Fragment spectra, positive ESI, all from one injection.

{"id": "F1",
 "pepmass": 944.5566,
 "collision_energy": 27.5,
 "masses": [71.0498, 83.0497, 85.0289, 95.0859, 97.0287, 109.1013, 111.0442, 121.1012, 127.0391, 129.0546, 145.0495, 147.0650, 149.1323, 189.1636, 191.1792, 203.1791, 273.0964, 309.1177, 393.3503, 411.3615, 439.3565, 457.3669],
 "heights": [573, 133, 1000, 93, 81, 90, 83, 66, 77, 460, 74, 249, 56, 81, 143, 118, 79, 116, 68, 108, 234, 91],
 "assignment": ["C4H7O+", "C5H7O+", "C4H5O2+", "C7H11+", "C5H5O2+", "C8H13+", "C6H7O2+", "C9H13+", "C6H7O3+", "C6H9O3+", "C6H9O4+", "C6H11O4+", "C11H17+", "C14H21+", "C14H23+", "C15H23+", "C12H17O7+", "C12H21O9+", "C29H45+", "C29H47O+", "C30H47O2+", "C30H49O3+"]}
Assignment: Likely CC1OC(OC2C(OC3C(OC4CCC5(C)C(CCC6(C)C5CC=C5C7CC(C)(C)CC(O)C7(C)CCC56C)C4(C)C)OC(C(=O)O)C(O)C3O)OC(CO)C(O)C2O)C(O)C(O)C1O or a close isomer (C48H78O17, [M+NH4]+). Class: Organooxygen compounds. (p = 0.88).
Chance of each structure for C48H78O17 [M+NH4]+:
- CC1OC(OC2C(OC3C(OC4CCC5(C)C(CCC6(C)C5CC=C5C7CC(C)(C)CC(O)C7(C)CCC56C)C4(C)C)OC(C(=O)O)C(O)C3O)OC(CO)C(O)C2O)C(O)C(O)C1O: 22%
- not listed: 78%

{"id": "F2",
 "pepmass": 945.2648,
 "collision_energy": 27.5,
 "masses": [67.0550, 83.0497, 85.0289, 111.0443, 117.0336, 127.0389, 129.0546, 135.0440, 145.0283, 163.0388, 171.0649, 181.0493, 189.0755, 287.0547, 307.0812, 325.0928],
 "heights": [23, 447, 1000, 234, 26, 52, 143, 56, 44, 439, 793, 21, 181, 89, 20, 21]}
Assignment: Fragments with one fitting formula: 129.0546 C6H9O3+, 111.0443 C6H7O2+, 85.0289 C4H5O2+, 83.0497 C5H7O+.

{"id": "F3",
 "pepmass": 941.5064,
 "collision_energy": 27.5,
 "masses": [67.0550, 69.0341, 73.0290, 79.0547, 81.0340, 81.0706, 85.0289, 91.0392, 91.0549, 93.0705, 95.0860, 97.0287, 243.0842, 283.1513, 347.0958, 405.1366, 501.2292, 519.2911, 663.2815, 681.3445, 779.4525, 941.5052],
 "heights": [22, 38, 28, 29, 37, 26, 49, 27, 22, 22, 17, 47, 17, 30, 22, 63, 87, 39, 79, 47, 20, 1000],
 "assignment": ["C5H7+", "C4H5O+", "C3H5O2+", "C6H7+", "C5H5O+", "C6H9+", "C4H5O2+", "C3H7O3+", "C7H7+", "C7H9+", "C7H11+", "C5H5O2+", "C9H16NaO6+", "C13H24NaO5+", "C12H20NaO10+", "C15H26NaO11+", "", "C27H44NaO8+", "C28H48NaO16+", "C33H54NaO13+", "C40H68NaO13+", "C46H78NaO18+ precursor"]}
Assignment: Likely formula C46H78O18 ([M+Na]+, ion C46H78NaO18+). (p = 0.75).

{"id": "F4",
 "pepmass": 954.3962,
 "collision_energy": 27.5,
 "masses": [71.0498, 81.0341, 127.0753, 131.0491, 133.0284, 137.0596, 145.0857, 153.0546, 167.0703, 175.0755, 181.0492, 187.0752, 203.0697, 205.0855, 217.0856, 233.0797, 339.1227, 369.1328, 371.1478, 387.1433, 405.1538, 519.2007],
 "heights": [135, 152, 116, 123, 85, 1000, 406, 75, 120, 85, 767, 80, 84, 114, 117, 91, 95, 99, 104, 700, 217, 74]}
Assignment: Fragments with one fitting formula: 81.0341 C5H5O+, 71.0498 C4H7O+.

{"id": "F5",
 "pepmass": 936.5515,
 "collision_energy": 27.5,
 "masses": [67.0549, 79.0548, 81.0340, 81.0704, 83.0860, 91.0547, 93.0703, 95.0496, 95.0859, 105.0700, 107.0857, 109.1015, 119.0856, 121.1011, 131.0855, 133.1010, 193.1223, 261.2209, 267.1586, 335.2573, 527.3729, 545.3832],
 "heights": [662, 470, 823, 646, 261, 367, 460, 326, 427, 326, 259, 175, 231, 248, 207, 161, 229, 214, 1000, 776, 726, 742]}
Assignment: Fragments with one fitting formula: 133.1010 C10H13+, 131.0855 C10H11+, 121.1011 C9H13+, 119.0856 C9H11+, 109.1015 C8H13+, 107.0857 C8H11+, 105.0700 C8H9+, 95.0859 C7H11+, 95.0496 C6H7O+, 93.0703 C7H9+, 91.0547 C7H7+, 83.0860 C6H11+, 81.0704 C6H9+, 81.0340 C5H5O+, 79.0548 C6H7+, 67.0549 C5H7+. Commonly read as 91.0547 (benzyl or tropylium), though other structures fit.

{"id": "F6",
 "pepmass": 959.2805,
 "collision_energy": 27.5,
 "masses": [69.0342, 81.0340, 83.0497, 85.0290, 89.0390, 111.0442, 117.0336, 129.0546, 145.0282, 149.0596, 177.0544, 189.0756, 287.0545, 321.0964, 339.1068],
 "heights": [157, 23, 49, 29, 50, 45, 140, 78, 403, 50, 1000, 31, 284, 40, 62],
 "assignment": ["C4H5O+", "", "C5H7O+", "", "C7H5+", "C6H7O2+", "C8H5O+", "C6H9O3+", "C9H5O2+", "C9H9O2+", "C10H9O3+", "", "C15H11O6+", "C16H17O7+", "C16H19O8+"]}
Assignment: Tentative composition C45H51O23+. (p = 0.77).

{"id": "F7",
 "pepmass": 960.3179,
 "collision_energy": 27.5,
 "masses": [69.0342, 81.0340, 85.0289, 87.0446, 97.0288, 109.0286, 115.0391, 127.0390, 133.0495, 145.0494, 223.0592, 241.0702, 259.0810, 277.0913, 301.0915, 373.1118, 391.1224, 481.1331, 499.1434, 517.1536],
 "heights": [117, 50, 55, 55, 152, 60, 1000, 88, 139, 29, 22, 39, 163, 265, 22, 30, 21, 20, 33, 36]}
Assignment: Fragments with one fitting formula: 127.0390 C6H7O3+, 115.0391 C5H7O3+, 109.0286 C6H5O2+, 97.0288 C5H5O2+, 87.0446 C4H7O2+, 85.0289 C4H5O2+, 69.0342 C4H5O+.

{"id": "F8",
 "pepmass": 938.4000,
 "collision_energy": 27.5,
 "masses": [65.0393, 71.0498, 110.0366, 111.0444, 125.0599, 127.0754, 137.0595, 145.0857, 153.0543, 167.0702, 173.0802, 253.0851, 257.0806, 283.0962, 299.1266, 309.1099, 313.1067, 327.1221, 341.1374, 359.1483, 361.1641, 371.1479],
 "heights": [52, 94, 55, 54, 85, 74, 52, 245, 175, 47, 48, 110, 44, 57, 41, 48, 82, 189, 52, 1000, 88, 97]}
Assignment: Fragments with one fitting formula: 127.0754 C7H11O2+, 125.0599 C7H9O2+, 111.0444 C6H7O2+, 71.0498 C4H7O+, 65.0393 C5H5+.

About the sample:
Source given for the study: Clematis chinensis
Instrument: Q Exactive
Study: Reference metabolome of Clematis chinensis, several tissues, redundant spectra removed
